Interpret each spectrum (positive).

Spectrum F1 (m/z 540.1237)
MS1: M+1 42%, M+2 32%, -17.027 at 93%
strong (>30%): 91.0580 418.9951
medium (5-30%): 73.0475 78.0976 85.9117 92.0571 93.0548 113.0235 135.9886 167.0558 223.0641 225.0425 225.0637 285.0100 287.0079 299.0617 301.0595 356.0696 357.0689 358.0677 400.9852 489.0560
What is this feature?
No formula scored well. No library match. Retention time: 116 s.

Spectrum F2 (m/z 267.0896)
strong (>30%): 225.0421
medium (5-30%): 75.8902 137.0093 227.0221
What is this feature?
Likely siloxane background ion. This scan alone may not settle the call. Confidence 0.93. The spectrum may be mixed. Retention time: 139 s.

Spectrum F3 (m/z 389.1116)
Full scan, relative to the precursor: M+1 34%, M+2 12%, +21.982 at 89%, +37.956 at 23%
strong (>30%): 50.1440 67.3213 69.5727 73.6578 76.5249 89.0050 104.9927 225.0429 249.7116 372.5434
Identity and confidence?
Tentative composition C20H18N2NaO5+. Some main peaks are unassigned, so the spectrum may be mixed. Retention time: 45 s.

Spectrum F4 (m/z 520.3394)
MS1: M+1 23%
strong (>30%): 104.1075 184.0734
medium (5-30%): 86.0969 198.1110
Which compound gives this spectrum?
C26H51NO7P+; most likely C26H50NO7P as [M+H]+. No structure assigned. Likely class: Glycerophospholipids. Confidence 0.85. Retention time: 74 s.
Fragment ions: 184.0734: C5H15NO4P+ | 104.1075: C5H14NO+ | 86.0969: C5H12N+

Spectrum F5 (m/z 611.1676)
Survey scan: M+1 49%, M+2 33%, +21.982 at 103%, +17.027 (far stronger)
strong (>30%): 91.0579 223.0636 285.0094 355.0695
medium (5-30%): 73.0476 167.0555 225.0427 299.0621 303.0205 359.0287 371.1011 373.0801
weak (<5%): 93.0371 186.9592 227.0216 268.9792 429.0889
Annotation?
Likely siloxane background ion. Confidence 0.95. Retention time: 142 s.

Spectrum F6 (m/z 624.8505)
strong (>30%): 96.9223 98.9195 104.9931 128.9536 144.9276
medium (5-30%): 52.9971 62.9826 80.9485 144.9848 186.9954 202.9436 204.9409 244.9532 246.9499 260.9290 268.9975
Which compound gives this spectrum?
Likely inorganic or metal-containing ion. Confidence 0.65. The spectrum may be mixed. Retention time: 20 s.

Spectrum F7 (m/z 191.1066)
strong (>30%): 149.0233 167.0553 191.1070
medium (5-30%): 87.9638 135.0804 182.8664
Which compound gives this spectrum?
The ion is C12H15O2+. This ion alone may not settle the call. Some main peaks are unassigned, so the spectrum may be mixed. The spectrum may be mixed. Retention time: 55 s.

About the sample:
Organism: Homo sapiens
Acquired on: Thermo Scientific Q Exactive Orbitrap
Method: lipidomics positive mode
Clinical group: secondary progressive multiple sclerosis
Material: cerebrospinal fluid
Time: 12 months after transplantation
Treatment: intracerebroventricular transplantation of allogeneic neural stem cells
This injection: time group: FU12
Dataset: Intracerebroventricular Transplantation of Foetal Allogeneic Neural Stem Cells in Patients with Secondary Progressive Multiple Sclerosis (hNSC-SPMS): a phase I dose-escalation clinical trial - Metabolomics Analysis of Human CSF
